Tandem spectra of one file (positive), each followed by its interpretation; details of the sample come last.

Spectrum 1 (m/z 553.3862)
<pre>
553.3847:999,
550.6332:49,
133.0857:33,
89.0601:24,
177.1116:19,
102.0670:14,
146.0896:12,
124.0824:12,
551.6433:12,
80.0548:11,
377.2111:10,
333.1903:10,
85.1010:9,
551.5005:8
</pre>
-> Best ion formula, uncertain: C33H54NaO5+. This ion alone may not settle the call. tR 592 s.

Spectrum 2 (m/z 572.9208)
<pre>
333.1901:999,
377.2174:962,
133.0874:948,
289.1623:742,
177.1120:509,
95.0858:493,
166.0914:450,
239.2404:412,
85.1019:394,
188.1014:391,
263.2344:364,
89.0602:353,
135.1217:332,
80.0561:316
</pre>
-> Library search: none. Formula: undetermined. Fragments with one fitting formula: 95.0858 C7H11+, 89.0602 C4H9O2+, 85.1019 C6H13+. Commonly read as 89.0602 (polyethylene glycol unit), though other structures fit. tR 594 s.

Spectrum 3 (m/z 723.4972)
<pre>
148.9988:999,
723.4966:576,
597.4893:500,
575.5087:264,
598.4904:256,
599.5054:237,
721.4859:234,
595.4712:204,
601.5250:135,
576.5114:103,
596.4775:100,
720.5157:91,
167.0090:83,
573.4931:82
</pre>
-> Tentatively CCCCCC=CCC=CCCCCCCCC(=O)OCC(COP(=O)(O)OCC)OC(=O)CCCCCCCCCCCCCCC or a related isomer (C39H73O8P, [M+Na]+). Class: Glycerophospholipids. This ion alone may not settle the call. Confidence 0.51. tR 594 s.
Annotated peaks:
  723.4966 C39H73NaO8P+ precursor
  598.4904 C37H67NaO4+•

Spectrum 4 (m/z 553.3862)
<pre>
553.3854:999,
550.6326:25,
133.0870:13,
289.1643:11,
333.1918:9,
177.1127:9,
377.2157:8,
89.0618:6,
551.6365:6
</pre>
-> The ion is C33H54NaO5+. This ion alone may not settle the call. tR 595 s.

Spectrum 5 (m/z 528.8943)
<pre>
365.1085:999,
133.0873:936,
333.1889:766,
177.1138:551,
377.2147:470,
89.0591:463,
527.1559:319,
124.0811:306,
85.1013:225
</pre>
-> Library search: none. Formula: undetermined. Fragments with one fitting formula: 89.0591 C4H9O2+, 85.1013 C6H13+. Commonly read as 89.0591 (polyethylene glycol unit), though other structures fit. tR 600 s.

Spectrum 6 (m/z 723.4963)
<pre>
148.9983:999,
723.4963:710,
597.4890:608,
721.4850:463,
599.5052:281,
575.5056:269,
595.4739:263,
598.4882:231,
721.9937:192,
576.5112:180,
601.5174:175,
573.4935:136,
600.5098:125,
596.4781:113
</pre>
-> The ion is C39H73NaO8P+. This ion alone may not settle the call. tR 602 s.

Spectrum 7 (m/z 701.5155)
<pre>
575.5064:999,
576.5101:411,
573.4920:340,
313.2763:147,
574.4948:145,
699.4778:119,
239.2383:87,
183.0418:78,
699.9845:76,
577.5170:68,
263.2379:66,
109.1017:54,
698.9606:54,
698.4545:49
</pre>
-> Best ion formula, uncertain: C39H74O8P+. This scan alone may not settle the call. tR 605 s.

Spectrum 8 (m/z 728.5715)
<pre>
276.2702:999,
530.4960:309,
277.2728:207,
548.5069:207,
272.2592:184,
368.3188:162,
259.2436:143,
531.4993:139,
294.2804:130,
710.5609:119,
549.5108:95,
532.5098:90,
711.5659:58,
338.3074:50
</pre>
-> Best ion formula, uncertain: C41H78NO9+. This scan alone may not settle the call. tR 610 s.

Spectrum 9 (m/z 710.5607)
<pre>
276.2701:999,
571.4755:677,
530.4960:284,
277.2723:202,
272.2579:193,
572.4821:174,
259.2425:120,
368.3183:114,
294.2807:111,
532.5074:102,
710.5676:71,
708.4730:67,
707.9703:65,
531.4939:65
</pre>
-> The ion is C41H76NO8+. tR 613 s.

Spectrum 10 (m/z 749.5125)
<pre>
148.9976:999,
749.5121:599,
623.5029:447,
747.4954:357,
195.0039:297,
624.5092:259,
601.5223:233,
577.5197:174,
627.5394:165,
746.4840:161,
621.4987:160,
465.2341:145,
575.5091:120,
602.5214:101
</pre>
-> Ion C41H75NaO8P+, likely [M+Na]+ of C41H75O8P; structure open. Confidence 0.78. tR 630 s.
Annotated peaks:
  749.5121 C41H75NaO8P+ precursor
  577.5197 C37H69O4+
  148.9976 C2H7NaO4P+
Ranked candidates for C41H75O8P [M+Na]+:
  CCCCCC=CCC=CCCCCCCCC(=O)OC(COC(=O)CCCCCCCC=CCCCCCCCC)COP(=O)(O)OCC: 0.30
  CCC=CCC=CCC=CCCCCCCCCCC(=O)OC(COC(=O)CCCCCCCCCCCCCCC)COP(=O)(O)OCC: 0.17
  none of these: 0.53

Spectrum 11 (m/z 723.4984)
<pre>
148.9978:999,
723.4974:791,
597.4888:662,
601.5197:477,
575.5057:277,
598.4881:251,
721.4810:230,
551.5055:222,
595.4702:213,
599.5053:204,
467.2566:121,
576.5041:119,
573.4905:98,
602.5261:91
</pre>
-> Ion C41H72O8P+, likely [M+H]+ of C41H71O8P; structure open. This scan alone may not settle the call. Confidence 0.83. tR 633 s.
Annotated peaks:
  723.4974 C41H72O8P+ precursor
  601.5197 C39H69O4+
  599.5053 C39H67O4+
  597.4888 C39H65O4+
  575.5057 C37H67O4+
  551.5055 C35H67O4+
  467.2566 C25H40O6P+
Ranked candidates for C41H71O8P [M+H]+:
  CCC=CCC=CCC=CCCCCCCCC(=O)OC(COC(=O)CCCCCCCC=CCC=CCCCCC)COP(=O)(O)OCC: 0.26
  none of these: 0.74

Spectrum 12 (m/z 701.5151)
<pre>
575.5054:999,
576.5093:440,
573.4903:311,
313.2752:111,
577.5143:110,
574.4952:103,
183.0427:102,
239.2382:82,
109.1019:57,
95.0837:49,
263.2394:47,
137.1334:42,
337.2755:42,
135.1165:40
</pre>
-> Tentatively 1-palmitoyl-2-linoleoyl-glycero-3-phosphoethanol, CCCCCC=CCC=CCCCCCCCC(=O)OC(COC(=O)CCCCCCCCCCCCCCC)COP(=O)(O)OCC or a related isomer (C39H73O8P, [M+H]+). Class: Glycerophospholipids. Confidence 0.55. tR 636 s.
Annotated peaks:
  575.5054 C37H67O4+
  573.4903 C37H65O4+
  137.1334 C10H17+
  135.1165 C10H15+
  109.1019 C8H13+
Ranked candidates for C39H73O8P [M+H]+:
  1-palmitoyl-2-linoleoyl-glycero-3-phosphoethanol, CCCCCC=CCC=CCCCCCCCC(=O)OC(COC(=O)CCCCCCCCCCCCCCC)COP(=O)(O)OCC: 0.55
  CCCCCC=CCC=CCCCCCCCC(=O)OCC(COP(=O)(O)OCC)OC(=O)CCCCCCCCCCCCCCC: 0.13
  CCCCCC=CCC=CCCCCCCCC(=O)OC(COC(=O)C(C)CCCCCCCCCCCCC)COP(=O)(O)OCC: 0.03
  none of these: 0.29

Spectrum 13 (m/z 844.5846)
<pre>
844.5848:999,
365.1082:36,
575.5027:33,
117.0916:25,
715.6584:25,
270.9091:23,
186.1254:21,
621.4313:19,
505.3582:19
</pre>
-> Best ion formula, uncertain: C47H84NNaO8P+. This ion alone may not settle the call. tR 636 s.

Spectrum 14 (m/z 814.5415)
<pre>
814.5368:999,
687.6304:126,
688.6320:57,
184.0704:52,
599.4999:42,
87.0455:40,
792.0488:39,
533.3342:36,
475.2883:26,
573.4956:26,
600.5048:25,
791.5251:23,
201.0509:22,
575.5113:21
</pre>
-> The ion is C47H77NO8P+. This scan alone may not settle the call. tR 637 s.

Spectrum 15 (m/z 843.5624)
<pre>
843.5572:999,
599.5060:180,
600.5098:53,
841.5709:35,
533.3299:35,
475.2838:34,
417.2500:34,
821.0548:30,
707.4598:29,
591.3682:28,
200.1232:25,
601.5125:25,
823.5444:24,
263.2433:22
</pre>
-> Best ion formula, uncertain: C46H81N2NaO8P+. This ion alone may not settle the call. Confidence 0.71. tR 648 s.
Annotated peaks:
  843.5572 C46H81N2NaO8P+ precursor
  533.3299 C24H51N2NaO7P+

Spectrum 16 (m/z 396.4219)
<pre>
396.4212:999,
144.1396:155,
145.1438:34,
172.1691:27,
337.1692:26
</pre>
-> Best ion formula, uncertain: C26H54NO+. This scan alone may not settle the call. tR 654 s.

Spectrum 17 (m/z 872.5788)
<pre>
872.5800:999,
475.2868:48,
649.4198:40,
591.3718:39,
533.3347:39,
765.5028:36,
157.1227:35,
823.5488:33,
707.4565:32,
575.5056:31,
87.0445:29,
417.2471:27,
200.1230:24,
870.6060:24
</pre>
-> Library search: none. Formula: undetermined. Fragments with one fitting formula: 157.1227 C9H17O2+, 87.0445 C4H7O2+. tR 659 s.

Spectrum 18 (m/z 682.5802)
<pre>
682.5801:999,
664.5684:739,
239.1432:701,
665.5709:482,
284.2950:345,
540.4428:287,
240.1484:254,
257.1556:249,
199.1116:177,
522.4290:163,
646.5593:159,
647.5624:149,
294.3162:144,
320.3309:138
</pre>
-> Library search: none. Formula: undetermined. Precursor loses H2O to 664.5684, 2 H2O to 646.5593. tR 660 s.

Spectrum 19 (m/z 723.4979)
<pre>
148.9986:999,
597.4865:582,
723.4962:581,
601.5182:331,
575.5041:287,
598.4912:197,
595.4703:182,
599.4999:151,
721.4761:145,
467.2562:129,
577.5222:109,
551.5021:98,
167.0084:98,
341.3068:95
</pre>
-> The ion is C41H72O8P+. This scan alone may not settle the call. tR 665 s.

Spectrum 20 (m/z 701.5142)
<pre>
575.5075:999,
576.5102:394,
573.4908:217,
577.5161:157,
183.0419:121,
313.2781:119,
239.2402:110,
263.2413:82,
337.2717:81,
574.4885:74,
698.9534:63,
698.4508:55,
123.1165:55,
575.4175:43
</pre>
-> Best ion formula, uncertain: C39H74O8P+. This scan alone may not settle the call. tR 669 s.

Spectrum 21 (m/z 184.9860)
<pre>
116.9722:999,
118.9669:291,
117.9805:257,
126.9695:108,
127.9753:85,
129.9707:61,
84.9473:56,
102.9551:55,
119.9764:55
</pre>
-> Reads as inorganic or metal-containing ion. Confidence 0.80. tR 684 s.

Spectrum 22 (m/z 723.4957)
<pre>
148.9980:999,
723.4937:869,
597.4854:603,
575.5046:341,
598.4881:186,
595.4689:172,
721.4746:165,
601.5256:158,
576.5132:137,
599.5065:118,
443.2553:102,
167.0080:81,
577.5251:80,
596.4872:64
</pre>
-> Tentatively CCCCCC=CCC=CCCCCCCCC(=O)OCC(COP(=O)(O)OCC)OC(=O)CCCCCCCCCCCCCCC or a related isomer (C39H73O8P, [M+Na]+). Class: Glycerophospholipids. Confidence 0.53. tR 700 s.
Annotated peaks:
  723.4937 C39H73NaO8P+ precursor
  576.5132 C37H68O4+•
  575.5046 C37H67O4+
  443.2553 C23H40O6P+
  167.0080 C2H9NaO5P+
  148.9980 C2H7NaO4P+
Ranked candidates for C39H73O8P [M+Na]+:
  1-palmitoyl-2-linoleoyl-glycero-3-phosphoethanol, CCCCCC=CCC=CCCCCCCCC(=O)OC(COC(=O)CCCCCCCCCCCCCCC)COP(=O)(O)OCC: 0.30
  CCCCCC=CCC=CCCCCCCCC(=O)OCC(COP(=O)(O)OCC)OC(=O)CCCCCCCCCCCCCCC: 0.20
  CCCCCC=CCC=CCCCCCCCC(=O)OC(COC(=O)C(C)CCCCCCCCCCCCC)COP(=O)(O)OCC: 0.04
  none of these: 0.46

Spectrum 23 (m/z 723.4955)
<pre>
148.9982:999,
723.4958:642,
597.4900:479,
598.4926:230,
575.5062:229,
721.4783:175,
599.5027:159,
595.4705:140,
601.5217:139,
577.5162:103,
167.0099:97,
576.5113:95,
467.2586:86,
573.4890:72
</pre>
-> Tentatively CCCCCC=CCC=CCCCCCCCC(=O)OCC(COP(=O)(O)OCC)OC(=O)CCCCCCCCCCCCCCC or a related isomer (C39H73O8P, [M+Na]+). Class: Glycerophospholipids. Confidence 0.53. tR 705 s.
Annotated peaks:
  723.4958 C39H73NaO8P+ precursor
  599.5027 C37H68NaO4+
  573.4890 C37H65O4+
  148.9982 C2H7NaO4P+
Ranked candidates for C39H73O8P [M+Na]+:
  1-palmitoyl-2-linoleoyl-glycero-3-phosphoethanol, CCCCCC=CCC=CCCCCCCCC(=O)OC(COC(=O)CCCCCCCCCCCCCCC)COP(=O)(O)OCC: 0.30
  CCCCCC=CCC=CCCCCCCCC(=O)OCC(COP(=O)(O)OCC)OC(=O)CCCCCCCCCCCCCCC: 0.20
  CCCCCC=CCC=CCCCCCCCC(=O)OC(COC(=O)C(C)CCCCCCCCCCCCC)COP(=O)(O)OCC: 0.04
  none of these: 0.46

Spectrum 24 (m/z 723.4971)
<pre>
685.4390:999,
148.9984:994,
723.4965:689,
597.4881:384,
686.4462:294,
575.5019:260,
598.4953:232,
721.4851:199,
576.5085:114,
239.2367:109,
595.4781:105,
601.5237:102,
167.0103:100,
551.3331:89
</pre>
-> Best ion formula, uncertain: C39H73NaO8P+. tR 714 s.

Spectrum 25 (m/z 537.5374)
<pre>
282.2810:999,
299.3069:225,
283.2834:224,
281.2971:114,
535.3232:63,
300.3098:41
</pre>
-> Best ion formula, uncertain: C34H69N2O2+. This scan alone may not settle the call. tR 720 s.

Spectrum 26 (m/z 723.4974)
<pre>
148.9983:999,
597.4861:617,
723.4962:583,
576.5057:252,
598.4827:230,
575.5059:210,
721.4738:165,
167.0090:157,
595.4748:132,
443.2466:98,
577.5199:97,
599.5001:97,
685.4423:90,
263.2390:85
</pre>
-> Best ion formula, uncertain: C39H73NaO8P+. This scan alone may not settle the call. Confidence 0.69. tR 730 s.
Annotated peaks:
  723.4962 C39H73NaO8P+ precursor
  599.5001 C37H68NaO4+
  577.5199 C37H69O4+
  575.5059 C37H67O4+
  148.9983 C2H7NaO4P+
Ranked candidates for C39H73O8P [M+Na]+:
  1-palmitoyl-2-linoleoyl-glycero-3-phosphoethanol, CCCCCC=CCC=CCCCCCCCC(=O)OC(COC(=O)CCCCCCCCCCCCCCC)COP(=O)(O)OCC: 0.13
  CCCCCC=CCC=CCCCCCCCC(=O)OC(COC(=O)C(C)CCCCCCCCCCCCC)COP(=O)(O)OCC: 0.05
  CCCC=CCC=CCCCCCCCC(=O)OC(COC(=O)CCCCCCCCCCCCCCCCC)COP(=O)(O)OCC: 0.04
  CCCCC=CCC=CCCCCCCCC(=O)OC(COC(=O)CCCCCCCCCCCCCCCC)COP(=O)(O)OCC: 0.03
  none of these: 0.75

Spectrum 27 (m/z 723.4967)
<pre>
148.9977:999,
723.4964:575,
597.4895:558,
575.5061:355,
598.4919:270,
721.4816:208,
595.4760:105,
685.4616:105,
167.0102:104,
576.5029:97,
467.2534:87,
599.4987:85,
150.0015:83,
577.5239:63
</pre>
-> Best ion formula, uncertain: C39H73NaO8P+. This scan alone may not settle the call. Confidence 0.72. tR 731 s.
Annotated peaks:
  723.4964 C39H73NaO8P+ precursor
  599.4987 C37H68NaO4+
  467.2534 C23H41NaO6P+
  148.9977 C2H7NaO4P+
Ranked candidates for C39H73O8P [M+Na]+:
  1-palmitoyl-2-linoleoyl-glycero-3-phosphoethanol, CCCCCC=CCC=CCCCCCCCC(=O)OC(COC(=O)CCCCCCCCCCCCCCC)COP(=O)(O)OCC: 0.13
  CCCCCC=CCC=CCCCCCCCC(=O)OC(COC(=O)C(C)CCCCCCCCCCCCC)COP(=O)(O)OCC: 0.05
  CCCC=CCC=CCCCCCCCC(=O)OC(COC(=O)CCCCCCCCCCCCCCCCC)COP(=O)(O)OCC: 0.04
  CCCCC=CCC=CCCCCCCCC(=O)OC(COC(=O)CCCCCCCCCCCCCCCC)COP(=O)(O)OCC: 0.03
  none of these: 0.75

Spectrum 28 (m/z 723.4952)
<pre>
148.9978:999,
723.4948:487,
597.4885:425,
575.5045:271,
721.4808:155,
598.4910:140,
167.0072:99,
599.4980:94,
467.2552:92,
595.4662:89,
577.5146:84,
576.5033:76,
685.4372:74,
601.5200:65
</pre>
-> Tentatively CCCCCC=CCC=CCCCCCCCC(=O)OCC(COP(=O)(O)OCC)OC(=O)CCCCCCCCCCCCCCC or a related isomer (C39H73O8P, [M+Na]+). Class: Glycerophospholipids. Confidence 0.53. tR 749 s.
Annotated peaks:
  723.4948 C39H73NaO8P+ precursor
  599.4980 C37H68NaO4+
  577.5146 C35H70NaO4+
  575.5045 C37H67O4+
  467.2552 C23H41NaO6P+
  167.0072 C2H9NaO5P+
  148.9978 C2H7NaO4P+
Ranked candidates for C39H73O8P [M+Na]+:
  1-palmitoyl-2-linoleoyl-glycero-3-phosphoethanol, CCCCCC=CCC=CCCCCCCCC(=O)OC(COC(=O)CCCCCCCCCCCCCCC)COP(=O)(O)OCC: 0.30
  CCCCCC=CCC=CCCCCCCCC(=O)OCC(COP(=O)(O)OCC)OC(=O)CCCCCCCCCCCCCCC: 0.20
  CCCCCC=CCC=CCCCCCCCC(=O)OC(COC(=O)C(C)CCCCCCCCCCCCC)COP(=O)(O)OCC: 0.04
  none of these: 0.46

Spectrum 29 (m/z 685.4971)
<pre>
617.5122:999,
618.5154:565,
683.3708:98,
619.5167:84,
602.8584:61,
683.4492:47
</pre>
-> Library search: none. Tentative formulas, best first: C35H70N2NaO9+ (score 0.11, explains 62%). tR 771 s.

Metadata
Source given for the study: food metagenome
Acquired on: maXis
Sample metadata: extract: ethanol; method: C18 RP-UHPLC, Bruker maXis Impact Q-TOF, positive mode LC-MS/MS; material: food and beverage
Project: Global Foodomics dataset 3500
